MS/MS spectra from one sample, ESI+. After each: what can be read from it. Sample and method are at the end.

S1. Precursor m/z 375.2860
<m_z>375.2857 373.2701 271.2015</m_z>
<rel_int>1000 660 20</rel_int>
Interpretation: Ion formula probably C22H40NaO3+. Retention time: 737 s.

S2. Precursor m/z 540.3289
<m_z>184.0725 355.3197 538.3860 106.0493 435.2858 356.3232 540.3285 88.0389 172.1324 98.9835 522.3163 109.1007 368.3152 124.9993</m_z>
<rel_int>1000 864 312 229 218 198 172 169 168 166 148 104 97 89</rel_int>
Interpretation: A weak lead: LPS 19:0, C25H50NO9P, [M+H]+. (p = 0.66). Retention time: 738 s.
Annotated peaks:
  88.0389: C3H6NO2+
  98.9835: H4O4P+
  106.0493: C3H8NO3+
  109.1007: C8H13+
  124.9993: C2H6O4P+
  172.1324: C9H18NO2+
  184.0725: C5H15NO4P+
  355.3197: C22H43O3+
  368.3152: C22H42NO3+
  435.2858: C22H44O6P+
  522.3163: C25H49NO8P+
  540.3285: C25H51NO9P+ (precursor)

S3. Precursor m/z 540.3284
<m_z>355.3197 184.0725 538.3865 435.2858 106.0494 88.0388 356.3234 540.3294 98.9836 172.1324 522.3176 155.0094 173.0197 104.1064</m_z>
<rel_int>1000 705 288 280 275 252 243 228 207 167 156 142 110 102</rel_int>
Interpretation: A weak lead: LPS 19:0, C25H50NO9P, [M+H]+. (p = 0.66). Retention time: 739 s.
Annotated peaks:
  88.0388: C3H6NO2+
  98.9836: H4O4P+
  104.1064: C5H14NO+
  106.0494: C3H8NO3+
  155.0094: C3H8O5P+
  172.1324: C9H18NO2+
  173.0197: C3H10O6P+
  184.0725: C5H15NO4P+
  355.3197: C22H43O3+
  435.2858: C22H44O6P+
  522.3176: C25H49NO8P+
  540.3294: C25H51NO9P+ (precursor)

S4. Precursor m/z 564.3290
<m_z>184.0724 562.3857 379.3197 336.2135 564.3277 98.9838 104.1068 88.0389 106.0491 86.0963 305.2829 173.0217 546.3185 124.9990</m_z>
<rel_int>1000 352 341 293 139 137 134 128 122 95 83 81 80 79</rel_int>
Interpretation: A weak lead: LPS 21:2, C27H50NO9P, [M+H]+. (p = 0.93). Retention time: 740 s.
Annotated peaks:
  86.0963: C5H12N+
  88.0389: C3H6NO2+
  98.9838: H4O4P+
  104.1068: C5H14NO+
  106.0491: C3H8NO3+
  124.9990: C2H6O4P+
  184.0724: C5H15NO4P+
  305.2829: C21H37O+
  379.3197: C24H43O3+
  546.3185: C27H49NO8P+
  564.3277: C27H51NO9P+ (precursor)

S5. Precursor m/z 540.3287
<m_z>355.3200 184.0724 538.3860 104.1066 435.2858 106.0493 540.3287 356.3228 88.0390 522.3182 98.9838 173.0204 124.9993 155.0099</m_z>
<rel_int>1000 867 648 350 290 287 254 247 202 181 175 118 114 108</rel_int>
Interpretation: A weak lead: LPS 19:0, C25H50NO9P, [M+H]+. (p = 0.67). Retention time: 741 s.
Annotated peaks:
  88.0390: C3H6NO2+
  98.9838: H4O4P+
  104.1066: C5H14NO+
  106.0493: C3H8NO3+
  124.9993: C2H6O4P+
  155.0099: C3H8O5P+
  173.0204: C3H10O6P+
  184.0724: C5H15NO4P+
  355.3200: C22H43O3+
  435.2858: C22H44O6P+
  522.3182: C25H49NO8P+
  540.3287: C25H51NO9P+ (precursor)

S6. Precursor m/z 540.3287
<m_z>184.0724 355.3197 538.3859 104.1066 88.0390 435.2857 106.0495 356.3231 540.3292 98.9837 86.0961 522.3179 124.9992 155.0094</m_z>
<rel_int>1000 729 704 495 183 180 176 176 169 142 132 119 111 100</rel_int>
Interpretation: A weak lead: LPS 19:0, C25H50NO9P, [M+H]+. (p = 0.67). Retention time: 742 s.
Annotated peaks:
  86.0961: C5H12N+
  88.0390: C3H6NO2+
  98.9837: H4O4P+
  104.1066: C5H14NO+
  106.0495: C3H8NO3+
  124.9992: C2H6O4P+
  155.0094: C3H8O5P+
  184.0724: C5H15NO4P+
  355.3197: C22H43O3+
  435.2857: C22H44O6P+
  522.3179: C25H49NO8P+
  540.3292: C25H51NO9P+ (precursor)

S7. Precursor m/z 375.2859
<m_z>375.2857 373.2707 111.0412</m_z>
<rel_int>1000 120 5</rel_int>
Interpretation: Ion formula probably C22H40NaO3+. A better scan would help confirm this. Retention time: 748 s.

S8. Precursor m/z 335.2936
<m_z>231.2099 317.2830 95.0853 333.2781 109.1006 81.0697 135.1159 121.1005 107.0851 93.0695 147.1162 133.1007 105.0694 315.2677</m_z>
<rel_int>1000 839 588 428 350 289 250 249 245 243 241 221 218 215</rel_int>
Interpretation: Ion C22H39O2+, likely [M+H]+ of C22H38O2; structure open. (p = 0.70). Retention time: 748 s.
Annotated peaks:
  81.0697: C6H9+
  93.0695: C7H9+
  95.0853: C7H11+
  105.0694: C8H9+
  107.0851: C8H11+
  109.1006: C8H13+
  121.1005: C9H13+
  133.1007: C10H13+
  135.1159: C10H15+
  147.1162: C11H15+
  231.2099: C17H27+
  317.2830: C22H37O+

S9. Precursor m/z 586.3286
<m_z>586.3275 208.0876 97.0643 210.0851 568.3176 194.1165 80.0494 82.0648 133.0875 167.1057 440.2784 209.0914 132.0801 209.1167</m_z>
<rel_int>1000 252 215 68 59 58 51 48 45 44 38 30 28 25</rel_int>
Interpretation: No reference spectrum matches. No formula scored well. Precursor loses H2O to 568.3176. Small ions: 132.0801 C9H10N+, 97.0643 C6H9O+, 82.0648 C5H8N+, 80.0494 C5H6N+. Retention time: 754 s.

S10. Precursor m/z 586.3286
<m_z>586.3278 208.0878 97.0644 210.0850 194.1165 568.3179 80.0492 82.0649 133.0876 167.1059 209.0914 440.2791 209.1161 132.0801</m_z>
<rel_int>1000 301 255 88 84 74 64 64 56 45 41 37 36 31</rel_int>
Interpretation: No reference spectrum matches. No formula scored well. Precursor loses H2O to 568.3179. Small ions: 132.0801 C9H10N+, 97.0644 C6H9O+, 82.0649 C5H8N+, 80.0492 C5H6N+. Retention time: 756 s.

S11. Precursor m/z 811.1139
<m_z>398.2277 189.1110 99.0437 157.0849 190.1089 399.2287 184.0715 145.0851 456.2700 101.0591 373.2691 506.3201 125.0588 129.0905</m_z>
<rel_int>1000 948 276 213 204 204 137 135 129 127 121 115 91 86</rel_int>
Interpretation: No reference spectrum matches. No formula scored well. Small ions: 145.0851 C7H13O3+, 129.0905 C7H13O2+, 101.0591 C5H9O2+, 99.0437 C5H7O2+. Retention time: 758 s.

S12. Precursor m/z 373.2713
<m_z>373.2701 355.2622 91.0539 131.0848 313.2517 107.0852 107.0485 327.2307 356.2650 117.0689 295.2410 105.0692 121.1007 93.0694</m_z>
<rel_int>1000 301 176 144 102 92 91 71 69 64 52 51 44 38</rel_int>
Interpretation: Ion formula probably C22H38NaO3+. A better scan would help confirm this. (p = 0.77). Retention time: 762 s.
Annotated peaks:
  91.0539: C7H7+
  93.0694: C7H9+
  105.0692: C8H9+
  107.0485: C7H7O+
  107.0852: C8H11+
  117.0689: C9H9+
  121.1007: C9H13+
  131.0848: C10H11+
  295.2410: C22H31+
  313.2517: C22H33O+
  373.2701: C22H38NaO3+ (precursor)

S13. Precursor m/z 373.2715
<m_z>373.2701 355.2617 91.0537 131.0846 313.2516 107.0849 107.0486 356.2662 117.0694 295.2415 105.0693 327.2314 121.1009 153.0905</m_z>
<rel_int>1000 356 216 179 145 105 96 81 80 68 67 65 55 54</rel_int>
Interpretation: Ion formula probably C22H38NaO3+. A better scan would help confirm this. (p = 0.68). Retention time: 764 s.
Annotated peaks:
  91.0537: C7H7+
  105.0693: C8H9+
  107.0486: C7H7O+
  107.0849: C8H11+
  117.0694: C9H9+
  121.1009: C9H13+
  131.0846: C10H11+
  153.0905: C9H13O2+
  295.2415: C22H31+
  313.2516: C22H33O+
  373.2701: C22H38NaO3+ (precursor)

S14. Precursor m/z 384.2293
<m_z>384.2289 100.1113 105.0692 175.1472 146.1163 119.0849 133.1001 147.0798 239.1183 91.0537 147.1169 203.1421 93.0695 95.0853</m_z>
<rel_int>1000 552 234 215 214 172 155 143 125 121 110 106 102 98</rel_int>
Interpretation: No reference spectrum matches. Tentative formulas, best first: C20H35NO4P+, score 0.19. Small ions: 147.1169 C11H15+, 133.1001 C10H13+, 119.0849 C9H11+, 105.0692 C8H9+, 100.1113 C6H14N+, 95.0853 C7H11+, 93.0695 C7H9+, 91.0537 C7H7+. Commonly read as 91.0537 (benzyl or tropylium), though other structures fit. Retention time: 766 s.

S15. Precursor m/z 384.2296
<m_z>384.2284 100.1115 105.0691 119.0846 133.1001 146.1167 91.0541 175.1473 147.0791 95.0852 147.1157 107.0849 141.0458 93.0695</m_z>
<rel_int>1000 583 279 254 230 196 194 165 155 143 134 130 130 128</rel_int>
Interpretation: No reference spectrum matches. Tentative formulas, best first: C20H35NO4P+, score 0.08. Small ions: 147.1157 C11H15+, 146.1167 C7H16NO2+, 133.1001 C10H13+, 119.0846 C9H11+, 107.0849 C8H11+, 105.0691 C8H9+, 100.1115 C6H14N+, 95.0852 C7H11+, 93.0695 C7H9+, 91.0541 C7H7+. Commonly read as 91.0541 (benzyl or tropylium), though other structures fit. Retention time: 768 s.

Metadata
Source: Discodermia (sponge)
Study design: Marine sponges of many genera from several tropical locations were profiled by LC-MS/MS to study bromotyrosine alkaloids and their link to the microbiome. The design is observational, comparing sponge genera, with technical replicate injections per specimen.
Material: frozen sponge tissue
Method: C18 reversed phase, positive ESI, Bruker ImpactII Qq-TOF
Extract: dichloromethane-methanol (1:1)
Setting: Solomon Islands
Title: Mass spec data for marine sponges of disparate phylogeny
Keywords: Marine sponge, Natural products
Accession: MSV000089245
